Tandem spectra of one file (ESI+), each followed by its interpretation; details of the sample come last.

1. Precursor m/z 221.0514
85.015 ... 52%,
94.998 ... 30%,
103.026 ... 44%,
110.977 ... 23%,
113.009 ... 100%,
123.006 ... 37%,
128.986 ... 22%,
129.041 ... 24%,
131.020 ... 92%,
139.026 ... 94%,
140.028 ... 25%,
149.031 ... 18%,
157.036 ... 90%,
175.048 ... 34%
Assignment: Precursor loses CH2O2 + H2O to 157.036. Formula: undetermined. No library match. Observed at 21 s.

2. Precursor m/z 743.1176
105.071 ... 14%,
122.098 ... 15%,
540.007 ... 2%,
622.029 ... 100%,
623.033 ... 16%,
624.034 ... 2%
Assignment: Fragments with one fitting formula: 122.098 C8H12N+, 105.071 C8H9+. Formula: undetermined. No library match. Observed at 39 s.

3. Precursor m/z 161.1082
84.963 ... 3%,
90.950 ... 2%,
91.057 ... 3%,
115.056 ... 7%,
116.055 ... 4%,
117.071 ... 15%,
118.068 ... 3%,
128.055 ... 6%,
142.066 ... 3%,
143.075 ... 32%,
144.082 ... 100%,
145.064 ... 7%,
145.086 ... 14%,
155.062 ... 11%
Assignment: [M+H]+ of C10H12N2, probably Tryptamine, NCCc1c[nH]c2ccccc12. Likely class: Indoles and derivatives. Estimated probability 0.83. Observed at 70 s.
Candidates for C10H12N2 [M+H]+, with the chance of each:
Tryptamine, NCCc1c[nH]c2ccccc12 83%
not listed 17%
Assigned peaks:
115.056 C9H7+ loss of CH6N2
117.071 C9H9+ loss of CH4N2
144.082 C10H10N+ loss of NH3

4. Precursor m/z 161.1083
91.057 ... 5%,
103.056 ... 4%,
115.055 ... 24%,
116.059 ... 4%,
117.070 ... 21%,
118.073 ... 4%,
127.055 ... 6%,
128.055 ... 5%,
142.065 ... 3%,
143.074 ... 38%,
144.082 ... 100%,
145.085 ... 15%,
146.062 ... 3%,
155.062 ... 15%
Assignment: [M+H]+ of C10H12N2, probably Tryptamine, NCCc1c[nH]c2ccccc12. Likely class: Indoles and derivatives. Estimated probability 0.83. Observed at 84 s.
Candidates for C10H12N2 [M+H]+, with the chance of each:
Tryptamine, NCCc1c[nH]c2ccccc12 83%
not listed 17%
Assigned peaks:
91.057 C7H7+ loss of C3H6N2
103.056 C8H7+ loss of C2H6N2
115.055 C9H7+ loss of CH6N2
117.070 C9H9+ loss of CH4N2
144.082 C10H10N+ loss of NH3

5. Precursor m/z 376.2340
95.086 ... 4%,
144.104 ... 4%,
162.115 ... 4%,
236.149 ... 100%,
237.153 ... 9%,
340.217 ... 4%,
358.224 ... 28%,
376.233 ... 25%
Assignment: Tentative composition C18H34NO7+. Observed at 155 s.

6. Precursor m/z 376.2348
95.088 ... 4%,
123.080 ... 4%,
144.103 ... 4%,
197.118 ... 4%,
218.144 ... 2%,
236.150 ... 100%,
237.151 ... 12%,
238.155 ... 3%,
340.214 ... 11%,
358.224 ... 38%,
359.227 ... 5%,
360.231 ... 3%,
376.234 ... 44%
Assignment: A weak lead: LDGTS 8:1;O, C18H33NO7, [M+H]+. Estimated probability 0.65. Observed at 162 s.
Assigned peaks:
144.103 C7H14NO2+
197.118 C11H17O3+
236.150 C10H22NO5+
340.214 C18H30NO5+ loss of 2 H2O
358.224 C18H32NO6+ loss of H2O
376.234 C18H34NO7+ (precursor)

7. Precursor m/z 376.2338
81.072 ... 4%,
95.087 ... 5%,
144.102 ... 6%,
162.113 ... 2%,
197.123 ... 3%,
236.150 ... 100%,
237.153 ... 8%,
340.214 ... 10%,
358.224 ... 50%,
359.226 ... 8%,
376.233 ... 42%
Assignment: A weak lead: LDGTS 8:1;O, C18H33NO7, [M+H]+. Estimated probability 0.66. Observed at 164 s.
Assigned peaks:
81.072 C6H9+
95.087 C7H11+
144.102 C7H14NO2+
236.150 C10H22NO5+
340.214 C18H30NO5+ loss of 2 H2O
358.224 C18H32NO6+ loss of H2O
376.233 C18H34NO7+ (precursor)

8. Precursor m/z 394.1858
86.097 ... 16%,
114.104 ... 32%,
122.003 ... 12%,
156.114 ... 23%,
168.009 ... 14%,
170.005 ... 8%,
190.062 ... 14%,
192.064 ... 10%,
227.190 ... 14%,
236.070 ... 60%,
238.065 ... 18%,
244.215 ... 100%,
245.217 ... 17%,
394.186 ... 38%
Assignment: Fragments with one fitting formula: 86.097 C5H12N+. Possible markers: 86.097 (leucine or isoleucine immonium). Formula: undetermined. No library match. Observed at 172 s.

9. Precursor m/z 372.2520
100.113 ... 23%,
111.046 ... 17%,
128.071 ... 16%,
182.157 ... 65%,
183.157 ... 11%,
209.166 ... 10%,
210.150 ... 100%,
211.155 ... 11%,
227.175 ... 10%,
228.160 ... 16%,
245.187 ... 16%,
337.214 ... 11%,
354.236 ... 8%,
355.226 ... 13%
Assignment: Tentative composition C18H34N3O5+. Estimated probability 0.67. Observed at 178 s.
Candidates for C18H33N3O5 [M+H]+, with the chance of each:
NC(=O)CCCCC(=O)NCCCCCCNC(=O)CCCCC(=O)O (in silico) 14%
not listed 86%
Assigned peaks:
100.113 C6H14N+
111.046 C6H7O2+
128.071 C6H10NO2+
182.157 C11H20NO+
209.166 C12H21N2O+
210.150 C12H20NO2+
228.160 C12H22NO3+
245.187 C12H25N2O3+
337.214 C18H29N2O4+ loss of H2O + NH3
355.226 C18H31N2O5+ loss of NH3

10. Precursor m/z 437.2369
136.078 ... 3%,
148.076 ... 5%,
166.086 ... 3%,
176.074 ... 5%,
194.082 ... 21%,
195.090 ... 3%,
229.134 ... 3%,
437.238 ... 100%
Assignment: Ion formula C18H38NaO10+; adduct and structure open. This ion alone may not settle the call. Observed at 181 s.

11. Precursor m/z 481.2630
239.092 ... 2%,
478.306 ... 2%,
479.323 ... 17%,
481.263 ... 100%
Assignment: Ion formula C20H42NaO11+; adduct and structure open. This ion alone may not settle the call. Observed at 188 s.

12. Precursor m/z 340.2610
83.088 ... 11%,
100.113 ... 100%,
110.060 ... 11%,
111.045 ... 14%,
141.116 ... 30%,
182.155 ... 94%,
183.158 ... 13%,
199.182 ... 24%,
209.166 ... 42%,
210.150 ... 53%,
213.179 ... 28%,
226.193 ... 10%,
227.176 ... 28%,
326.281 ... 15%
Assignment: Tentative composition C18H34N3O3+. Estimated probability 0.61. Observed at 229 s.
Candidates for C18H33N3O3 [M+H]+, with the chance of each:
O=C1CCCCCNC(=O)CCCCC(=O)NCCCCCCN1 (in silico) 23%
not listed 77%
Assigned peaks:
83.088 C6H11+
100.113 C6H14N+
110.060 C6H8NO+
111.045 C6H7O2+
182.155 C11H20NO+
199.182 C11H23N2O+
209.166 C12H21N2O+
210.150 C12H20NO2+
226.193 C12H24N3O+
227.176 C12H23N2O2+

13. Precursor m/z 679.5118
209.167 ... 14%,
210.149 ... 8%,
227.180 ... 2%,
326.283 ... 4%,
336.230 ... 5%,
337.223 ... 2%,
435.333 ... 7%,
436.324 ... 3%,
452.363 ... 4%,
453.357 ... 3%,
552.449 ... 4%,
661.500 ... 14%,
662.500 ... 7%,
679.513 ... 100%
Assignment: Tentative composition C36H67N6O6+. Estimated probability 0.81. Observed at 229 s.
Assigned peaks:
209.167 C12H21N2O+
326.283 C18H36N3O2+
337.223 C12H29N6O5+
435.333 C19H43N6O5+
436.324 C24H42N3O4+
452.363 C24H46N5O3+
552.449 C30H58N5O4+
679.513 C36H67N6O6+ (precursor)

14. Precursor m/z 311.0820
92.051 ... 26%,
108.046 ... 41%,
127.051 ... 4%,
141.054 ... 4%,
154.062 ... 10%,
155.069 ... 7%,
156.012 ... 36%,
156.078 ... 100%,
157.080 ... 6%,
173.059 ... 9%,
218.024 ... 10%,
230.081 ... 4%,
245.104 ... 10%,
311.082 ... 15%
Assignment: [M+H]+ of C12H14N4O4S, probably Sulfadimethoxine, COc1cc(NS(=O)(=O)c2ccc(N)cc2)nc(OC)n1. Estimated probability 0.79. Observed at 235 s.
Candidates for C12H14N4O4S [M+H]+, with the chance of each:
Sulfadimethoxine, COc1cc(NS(=O)(=O)c2ccc(N)cc2)nc(OC)n1 79%
sulphamoprine, COc1cc(OC)nc(NS(=O)(=O)c2ccc(N)cc2)n1 9%
Sulfadoxine, COc1ncnc(NS(=O)(=O)c2ccc(N)cc2)c1OC 5%
not listed 7%
Assigned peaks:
92.051 C6H6N+ from *c1ccc(N)cc1
108.046 C6H6NO+
154.062 C6H8N3O2+ from *Nc1cc(OC)nc(OC)n1
156.012 C6H6NO2S+ from *S(=O)(=O)c1ccc(N)cc1
156.078 C6H10N3O2+ from *Nc1cc(OC)nc(OC)n1
218.024 C6H8N3O4S+ from *S(=O)(=O)Nc1cc(OC)nc(OC)n1
245.104 C12H13N4O2+ loss of H2O2S
311.082 C12H15N4O4S+ (precursor)

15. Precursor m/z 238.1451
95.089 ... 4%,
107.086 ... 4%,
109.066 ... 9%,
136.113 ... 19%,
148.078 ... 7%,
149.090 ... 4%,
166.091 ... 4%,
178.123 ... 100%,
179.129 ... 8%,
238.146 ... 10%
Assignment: C13H20NO3+; most likely C13H19NO3 as [M+H]+. No structure assigned. Estimated probability 0.84. Observed at 298 s.
Assigned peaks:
107.086 C8H11+
109.066 C7H9O+
136.113 C9H14N+
148.078 C9H10NO+ loss of C4H10O2
178.123 C11H16NO+ loss of C2H4O2
238.146 C13H20NO3+ (precursor)

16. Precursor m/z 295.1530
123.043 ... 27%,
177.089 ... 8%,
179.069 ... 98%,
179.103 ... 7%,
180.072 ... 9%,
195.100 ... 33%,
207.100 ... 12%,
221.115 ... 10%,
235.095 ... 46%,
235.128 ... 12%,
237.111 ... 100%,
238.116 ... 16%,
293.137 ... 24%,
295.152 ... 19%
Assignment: Tentative composition C14H24NaO5+. Estimated probability 0.80. Observed at 625 s.
Candidates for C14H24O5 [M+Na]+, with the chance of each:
1,2-bis[(4S)-2,2-dimethyl-1,3-dioxolan-4-yl]but-3-en-2-ol, C=CC(O)(CC1COC(C)(C)O1)C1COC(C)(C)O1 16%
not listed 84%
Assigned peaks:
123.043 C5H8NaO2+
179.069 C8H12NaO3+
195.100 C9H16NaO3+
207.100 C10H16NaO3+ loss of C4H8O2
221.115 C11H18NaO3+ loss of C3H6O2
235.095 C11H16NaO4+ loss of C3H8O
237.111 C11H18NaO4+ loss of C3H6O
295.152 C14H24NaO5+ (precursor)

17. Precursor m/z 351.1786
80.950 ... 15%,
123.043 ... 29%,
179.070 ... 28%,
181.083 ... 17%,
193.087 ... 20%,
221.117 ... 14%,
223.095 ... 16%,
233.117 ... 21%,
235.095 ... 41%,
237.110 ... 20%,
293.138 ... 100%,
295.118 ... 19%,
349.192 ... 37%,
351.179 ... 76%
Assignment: C17H28NaO6+; most likely C17H28O6 as [M+Na]+. No structure assigned. Estimated probability 0.81. Observed at 631 s.
Assigned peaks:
123.043 C5H8NaO2+
179.070 C8H12NaO3+
221.117 C11H18NaO3+
223.095 C10H16NaO4+
233.117 C12H18NaO3+
235.095 C11H16NaO4+
237.110 C11H18NaO4+
293.138 C14H22NaO5+ loss of C3H6O
295.118 C13H20NaO6+ loss of C4H8
351.179 C17H28NaO6+ (precursor)

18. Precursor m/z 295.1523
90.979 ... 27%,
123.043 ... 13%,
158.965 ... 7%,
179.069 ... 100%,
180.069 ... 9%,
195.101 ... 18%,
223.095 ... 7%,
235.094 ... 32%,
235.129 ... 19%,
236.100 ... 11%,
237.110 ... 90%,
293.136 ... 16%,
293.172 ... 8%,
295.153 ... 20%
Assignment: Tentative composition C14H24NaO5+. Estimated probability 0.80. Observed at 659 s.
Candidates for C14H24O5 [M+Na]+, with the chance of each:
1,2-bis[(4S)-2,2-dimethyl-1,3-dioxolan-4-yl]but-3-en-2-ol, C=CC(O)(CC1COC(C)(C)O1)C1COC(C)(C)O1 16%
not listed 84%
Assigned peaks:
90.979 C3NaO2+
123.043 C5H8NaO2+
179.069 C8H12NaO3+
195.101 C9H16NaO3+
223.095 C10H16NaO4+ loss of C4H8O
235.094 C11H16NaO4+ loss of C3H8O
237.110 C11H18NaO4+ loss of C3H6O
295.153 C14H24NaO5+ (precursor)

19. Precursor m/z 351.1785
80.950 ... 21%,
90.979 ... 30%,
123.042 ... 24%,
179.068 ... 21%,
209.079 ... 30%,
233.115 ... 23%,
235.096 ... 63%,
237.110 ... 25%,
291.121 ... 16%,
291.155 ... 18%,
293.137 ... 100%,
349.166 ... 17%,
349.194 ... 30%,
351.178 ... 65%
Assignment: C17H28NaO6+; most likely C17H28O6 as [M+Na]+. No structure assigned. Estimated probability 0.82. Observed at 662 s.
Assigned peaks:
90.979 C3NaO2+
123.042 C5H8NaO2+
209.079 C9H14NaO4+
233.115 C12H18NaO3+
235.096 C11H16NaO4+
237.110 C11H18NaO4+
291.121 C14H20NaO5+ loss of C3H8O
293.137 C14H22NaO5+ loss of C3H6O
351.178 C17H28NaO6+ (precursor)

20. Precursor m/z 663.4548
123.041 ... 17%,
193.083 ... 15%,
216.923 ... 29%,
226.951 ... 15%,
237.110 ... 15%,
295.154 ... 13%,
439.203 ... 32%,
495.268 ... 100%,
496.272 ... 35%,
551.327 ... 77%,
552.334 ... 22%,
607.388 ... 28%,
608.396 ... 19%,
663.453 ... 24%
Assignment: [M+H]+ of C42H63O4P; a weak lead is Tris(2,4-di-tert-butylphenyl)phosphate, CC(C)(C)c1ccc(OP(=O)(Oc2ccc(C(C)(C)C)cc2C(C)(C)C)Oc2ccc(C(C)(C)C)cc2C(C)(C)C)c(C(C)(C)C)c1 or something close to it. Observed at 676 s.

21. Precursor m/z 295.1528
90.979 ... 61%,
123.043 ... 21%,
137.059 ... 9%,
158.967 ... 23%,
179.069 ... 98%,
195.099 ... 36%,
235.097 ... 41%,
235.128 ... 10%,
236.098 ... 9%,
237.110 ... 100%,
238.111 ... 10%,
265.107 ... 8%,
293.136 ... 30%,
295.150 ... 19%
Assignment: Tentative composition C14H24NaO5+. Estimated probability 0.80. Observed at 690 s.
Candidates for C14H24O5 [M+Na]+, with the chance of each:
1,2-bis[(4S)-2,2-dimethyl-1,3-dioxolan-4-yl]but-3-en-2-ol, C=CC(O)(CC1COC(C)(C)O1)C1COC(C)(C)O1 16%
not listed 84%
Assigned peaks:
90.979 C3NaO2+
123.043 C5H8NaO2+
137.059 C6H10NaO2+
179.069 C8H12NaO3+
235.097 C11H16NaO4+ loss of C3H8O
237.110 C11H18NaO4+ loss of C3H6O
265.107 C12H18NaO5+ loss of C2H6

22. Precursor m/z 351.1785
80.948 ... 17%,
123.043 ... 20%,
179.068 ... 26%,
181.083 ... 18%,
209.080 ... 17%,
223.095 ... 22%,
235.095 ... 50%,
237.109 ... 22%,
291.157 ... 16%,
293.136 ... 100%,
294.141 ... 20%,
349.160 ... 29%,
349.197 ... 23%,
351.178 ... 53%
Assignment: C17H28NaO6+; most likely C17H28O6 as [M+Na]+. No structure assigned. Estimated probability 0.83. Observed at 694 s.
Assigned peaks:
123.043 C5H8NaO2+
179.068 C8H12NaO3+
209.080 C9H14NaO4+
223.095 C10H16NaO4+
235.095 C11H16NaO4+
293.136 C14H22NaO5+ loss of C3H6O
351.178 C17H28NaO6+ (precursor)

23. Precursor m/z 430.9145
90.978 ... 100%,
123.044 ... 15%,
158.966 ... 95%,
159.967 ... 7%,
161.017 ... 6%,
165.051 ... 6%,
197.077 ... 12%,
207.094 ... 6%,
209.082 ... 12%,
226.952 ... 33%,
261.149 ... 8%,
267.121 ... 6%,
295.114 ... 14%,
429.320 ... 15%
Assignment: Reads as salt cluster ion (C6H6O12Na7+). Estimated probability 0.84. Observed at 710 s.

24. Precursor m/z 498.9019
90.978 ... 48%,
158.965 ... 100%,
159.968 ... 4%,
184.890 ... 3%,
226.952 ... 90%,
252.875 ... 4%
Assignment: Reads as salt cluster ion (C7H3O10F6Na6+). Estimated probability 0.96. Observed at 729 s.

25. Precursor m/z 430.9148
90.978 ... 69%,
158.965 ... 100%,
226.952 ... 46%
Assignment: Reads as inorganic or metal-containing ion. Estimated probability 0.80. Observed at 730 s.

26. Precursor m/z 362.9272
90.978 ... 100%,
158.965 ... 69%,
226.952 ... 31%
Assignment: Reads as salt cluster ion (C5H5O10Na6+). Estimated probability 0.94. Observed at 731 s.

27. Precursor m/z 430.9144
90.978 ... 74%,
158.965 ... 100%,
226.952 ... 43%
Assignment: Reads as inorganic or metal-containing ion. Estimated probability 0.80. Observed at 732 s.

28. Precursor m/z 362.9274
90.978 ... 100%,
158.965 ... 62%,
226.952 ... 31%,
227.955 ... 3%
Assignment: Reads as inorganic or metal-containing ion. Estimated probability 0.80. Observed at 732 s.

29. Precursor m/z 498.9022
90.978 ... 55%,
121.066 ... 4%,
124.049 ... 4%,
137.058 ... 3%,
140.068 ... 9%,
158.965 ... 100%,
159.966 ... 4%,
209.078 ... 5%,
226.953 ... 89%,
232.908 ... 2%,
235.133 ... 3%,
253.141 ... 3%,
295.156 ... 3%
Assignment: Reads as salt cluster ion (C7H3O10F6Na6+). Estimated probability 0.96. Observed at 733 s.

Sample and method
Source given for the study: fish gut microbiome
Mass spectrometer: maXis
Study design: Gut microbiome cultures from fish were grown with seaweed and sampled at different times. The design compares early and late time points within experiments E3, E5 and E6, with extraction and resuspension blanks and a standard mix.
This injection: method: maXis LC-MS/MS; material: gut microbiome culture with seaweed
Project: Seaweed Digestion Cultures
Keywords: fish, seaweed, metabolomics
MassIVE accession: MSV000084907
